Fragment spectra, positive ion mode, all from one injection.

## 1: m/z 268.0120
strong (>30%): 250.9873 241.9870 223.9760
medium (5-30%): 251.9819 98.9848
Likely inorganic or metal-containing ion. It comes off at 31.2 min. Collision energy 20.

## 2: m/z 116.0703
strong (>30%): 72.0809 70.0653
Likely formula C5H9NO2 ([M+H]+, ion C5H10NO2+). It comes off at 31.2 min. Collision energy 20.
Chance of each structure for C5H9NO2 [M+H]+: Proline, O=C(O)C1CCCN1, p=0.14; 3,5-dimethyl-1,3-oxazolidin-2-one, CC1CN(C)C(=O)O1, p=0.05; other, p=0.81
Peak formulas, by exact mass: 70.0653 C4H8N+ loss of CH2O2; 72.0809 C4H10N+ loss of CO2

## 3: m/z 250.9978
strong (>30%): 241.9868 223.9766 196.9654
Likely inorganic or metal-containing ion. This scan alone may not settle the call. It comes off at 31.5 min. Collision energy 20.

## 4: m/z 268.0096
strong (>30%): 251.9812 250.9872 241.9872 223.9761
Likely inorganic or metal-containing ion. It comes off at 31.7 min. Collision energy 20.

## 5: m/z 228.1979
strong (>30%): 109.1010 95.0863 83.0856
Ion formula C13H26NO2+; adduct and structure open. This scan alone may not settle the call. It comes off at 31.8 min. Collision energy 20.
Peak formulas, by exact mass: 83.0856 C6H11+ loss of C7H15NO2; 95.0863 C7H11+ loss of C6H15NO2; 109.1010 C8H13+ loss of C5H13NO2

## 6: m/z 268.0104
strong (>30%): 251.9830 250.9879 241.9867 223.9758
Likely inorganic or metal-containing ion. It comes off at 32.5 min. Collision energy 20.

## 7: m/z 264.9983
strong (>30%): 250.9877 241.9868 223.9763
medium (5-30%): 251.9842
Likely inorganic or metal-containing ion. It comes off at 32.7 min. Collision energy 20.

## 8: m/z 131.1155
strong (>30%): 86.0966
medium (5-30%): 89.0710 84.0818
Likely formula C6H14N2O ([M+H]+, ion C6H15N2O+). It comes off at 32.8 min. Collision energy 20.
Chance of each structure for C6H14N2O [M+H]+: 2-(ethylamino)butanamide, CCNC(CC)C(N)=O, p=0.05; 2-[ethyl(methyl)amino]propanamide, CCN(C)C(C)C(N)=O, p=0.05; isoleucinamide, CCC(C)C(N)C(N)=O, p=0.05; CC(C)CC(N)C(N)=O, p=0.05; other, p=0.80
Peak formulas, by exact mass: 84.0818 C5H10N+ loss of CH5NO; 86.0966 C5H12N+ loss of CH3NO; 89.0710 C3H9N2O+ loss of C3H6

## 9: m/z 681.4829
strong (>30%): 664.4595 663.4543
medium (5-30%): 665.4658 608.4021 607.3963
Formula candidates: C41H65N2O6+ 0.22. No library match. It comes off at 32.8 min. Collision energy 20.

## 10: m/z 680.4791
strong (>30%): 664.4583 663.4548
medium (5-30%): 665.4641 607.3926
Best ion formula, uncertain: C42H67NO4P+. The call may need more than this one scan. It comes off at 32.8 min. Collision energy 20.
Chance of each structure for C42H63O4P [M+NH4]+: Tris(2,4-di-tert-butylphenyl)phosphate, CC(C)(C)c1ccc(OP(=O)(Oc2ccc(C(C)(C)C)cc2C(C)(C)C)Oc2ccc(C(C)(C)C)cc2C(C)(C)C)c(C(C)(C)C)c1, p=0.29; other, p=0.71
Peak formulas, by exact mass: 607.3926 C38H56O4P+ loss of C4H11N; 663.4548 C42H64O4P+ loss of NH3

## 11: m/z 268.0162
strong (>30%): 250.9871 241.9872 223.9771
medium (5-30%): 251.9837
Likely inorganic or metal-containing ion. It comes off at 32.8 min. Collision energy 20.

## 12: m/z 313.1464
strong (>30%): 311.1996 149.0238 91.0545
[M+H]+ of C19H20O4; a weak lead is Benzyl butyl phthalate, CCCCOC(=O)c1ccccc1C(=O)OCc1ccccc1 or something close to it. Likely class: Benzene and substituted derivatives. It comes off at 32.9 min. Collision energy 20.
Chance of each structure for C19H20O4 [M+H]+: Benzyl butyl phthalate, CCCCOC(=O)c1ccccc1C(=O)OCc1ccccc1, p=0.58; other, p=0.42
Peak formulas, by exact mass: 91.0545 C7H7+; 149.0238 C8H5O3+ loss of C11H16O

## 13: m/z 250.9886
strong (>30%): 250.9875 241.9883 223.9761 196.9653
Likely inorganic or metal-containing ion. It comes off at 33.0 min. Collision energy 20.

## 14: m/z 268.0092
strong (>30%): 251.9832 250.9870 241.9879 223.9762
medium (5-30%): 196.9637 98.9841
Likely inorganic or metal-containing ion. It comes off at 33.1 min. Collision energy 20.

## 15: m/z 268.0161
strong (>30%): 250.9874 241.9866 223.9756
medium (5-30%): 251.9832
Likely inorganic or metal-containing ion. It comes off at 33.3 min. Collision energy 20.

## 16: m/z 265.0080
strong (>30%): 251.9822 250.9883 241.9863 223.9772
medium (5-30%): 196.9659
Likely inorganic or metal-containing ion. It comes off at 33.3 min. Collision energy 20.

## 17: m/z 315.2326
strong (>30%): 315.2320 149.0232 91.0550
Best ion formula, uncertain: C21H31O2+. This scan alone may not settle the call. It comes off at 33.4 min. Collision energy 20.
Peak formulas, by exact mass: 91.0550 C7H7+; 315.2320 C21H31O2+ precursor

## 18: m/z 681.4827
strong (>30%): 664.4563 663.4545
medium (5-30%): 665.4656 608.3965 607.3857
Neutral losses: NH3 to 664.4563. Formula candidates: C41H65N2O6+ 0.12. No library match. It comes off at 33.7 min. Collision energy 20.

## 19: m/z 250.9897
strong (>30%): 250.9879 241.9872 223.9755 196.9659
Likely inorganic or metal-containing ion. It comes off at 33.9 min. Collision energy 20.

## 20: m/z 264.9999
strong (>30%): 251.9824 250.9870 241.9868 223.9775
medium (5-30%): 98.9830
Likely inorganic or metal-containing ion. It comes off at 34.0 min. Collision energy 20.

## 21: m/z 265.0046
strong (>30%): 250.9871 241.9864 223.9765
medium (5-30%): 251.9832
Likely inorganic or metal-containing ion. It comes off at 34.0 min. Collision energy 20.

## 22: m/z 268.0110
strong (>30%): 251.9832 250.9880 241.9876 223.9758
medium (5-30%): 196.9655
Likely inorganic or metal-containing ion. It comes off at 34.3 min. Collision energy 20.

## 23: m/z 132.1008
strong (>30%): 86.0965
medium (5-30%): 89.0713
Likely formula C6H13NO2 ([M+H]+, ion C6H14NO2+). Likely class: Carboxylic acids and derivatives. It comes off at 34.8 min. Collision energy 20.
Chance of each structure for C6H13NO2 [M+H]+: Leucine, CC(C)CC(N)C(=O)O, p=0.13; Isoleucine, CCC(C)C(N)C(=O)O, p=0.07; other, p=0.80
Peak formulas, by exact mass: 86.0965 C5H12N+ loss of CH2O2

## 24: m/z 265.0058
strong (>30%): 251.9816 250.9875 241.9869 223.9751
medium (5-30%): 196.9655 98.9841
Likely inorganic or metal-containing ion. It comes off at 34.9 min. Collision energy 20.

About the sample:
Organism or sample type: Homo sapiens
Mass spectrometer: Bruker Impact II QqTOF
Method: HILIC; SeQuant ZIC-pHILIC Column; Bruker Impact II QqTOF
Material: serum
Clinical group: decompensated NAFLD-related cirrhosis
Sample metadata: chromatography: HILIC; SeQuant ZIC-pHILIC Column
Data set: Cirrhosis-related metabolomics study
